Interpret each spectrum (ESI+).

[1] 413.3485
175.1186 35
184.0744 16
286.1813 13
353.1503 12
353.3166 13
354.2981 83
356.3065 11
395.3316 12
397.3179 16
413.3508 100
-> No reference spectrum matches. Candidate ion formulas, none certain: C22H45N4O3+ 0.71. Top candidate: [M+H]+ of C22H44N4O3. Under C22H45N4O3+: peaks explained: 397.3179 C21H41N4O3+, 353.3166 C21H41N2O2+, 175.1186 C6H15N4O2+. RT = 384 s

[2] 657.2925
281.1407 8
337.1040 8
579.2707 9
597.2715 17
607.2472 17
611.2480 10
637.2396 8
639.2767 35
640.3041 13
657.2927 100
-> Ion formula probably C36H41N4O8+. Likely class: Tetrapyrroles and derivatives. RT = 395 s.
Annotated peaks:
657.2927 = C36H41N4O8+ precursor
611.2480 = C34H35N4O7+ (loss of C2H6O)
597.2715 = C34H37N4O6+ (loss of C2H4O2)
579.2707 = C32H39N2O8+ (loss of C4H2N2)
337.1040 = C15H17N2O7+
Candidates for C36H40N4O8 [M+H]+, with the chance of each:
Cc1c2[nH]c(c1CCC(=O)O)C=c1[nH]c(c(CCC(=O)O)c1C)=Cc1[nH]c(c(CCC(=O)O)c1C)C=c1[nH]c(c(CCC(=O)O)c1C)=C2 0.37
Cc1c2[nH]c(c1CCC(=O)O)C=c1[nH]c(c(CCC(=O)O)c1C)=Cc1[nH]c(c(C)c1CCC(=O)O)C=c1[nH]c(c(CCC(=O)O)c1C)=C2 0.03
other 0.60

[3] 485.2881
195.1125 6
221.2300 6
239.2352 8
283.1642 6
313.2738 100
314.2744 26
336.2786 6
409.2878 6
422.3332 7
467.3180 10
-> Likely the lipid LPG 16:0 (C22H45O9P, [M+H]+). RT = 395 s.
Annotated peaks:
313.2738 = C19H37O3+

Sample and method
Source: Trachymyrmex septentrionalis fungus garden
MS platform: maXis
Method: C18 reversed phase, ESI, maXis Q-TOF
Extract: dichloromethane/methanol
Material: fungus garden
Data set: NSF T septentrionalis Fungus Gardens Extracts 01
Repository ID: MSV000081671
